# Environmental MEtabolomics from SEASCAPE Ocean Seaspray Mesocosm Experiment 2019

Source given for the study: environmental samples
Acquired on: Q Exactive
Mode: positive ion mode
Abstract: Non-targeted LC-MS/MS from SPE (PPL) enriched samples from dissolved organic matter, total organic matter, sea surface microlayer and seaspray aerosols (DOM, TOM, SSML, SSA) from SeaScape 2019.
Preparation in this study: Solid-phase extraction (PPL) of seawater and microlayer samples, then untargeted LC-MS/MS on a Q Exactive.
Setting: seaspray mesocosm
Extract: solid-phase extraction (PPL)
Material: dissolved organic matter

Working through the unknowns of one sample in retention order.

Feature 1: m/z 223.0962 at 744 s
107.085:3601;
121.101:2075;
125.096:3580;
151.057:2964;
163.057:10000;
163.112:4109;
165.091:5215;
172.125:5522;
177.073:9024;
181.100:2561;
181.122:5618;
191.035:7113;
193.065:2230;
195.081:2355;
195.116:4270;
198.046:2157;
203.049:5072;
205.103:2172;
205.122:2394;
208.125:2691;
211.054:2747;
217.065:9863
The ion is C12H15O4+. This scan alone may not settle the call.

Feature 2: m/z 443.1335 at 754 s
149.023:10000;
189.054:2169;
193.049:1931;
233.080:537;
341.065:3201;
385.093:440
Fragment formulas: 341.065 C18H13O7+, 189.054 C11H9O3+, 149.023 C8H5O3+. Tentative composition C23H23O9+. (p = 0.90)

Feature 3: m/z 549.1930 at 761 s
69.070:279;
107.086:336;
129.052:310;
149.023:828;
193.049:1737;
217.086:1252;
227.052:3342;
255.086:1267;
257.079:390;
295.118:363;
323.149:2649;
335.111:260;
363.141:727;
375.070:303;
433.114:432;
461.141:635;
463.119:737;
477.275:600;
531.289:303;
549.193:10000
Assigned ions: 323.149 C17H23O6+, 255.086 C12H15O6+, 227.052 C8H12NaO6+, 217.086 C13H13O3+, 193.049 C10H9O4+, 149.023 C8H5O3+. Ion C25H34NaO12+, likely [M+Na]+ of C25H34O12; structure open. (p = 0.90)
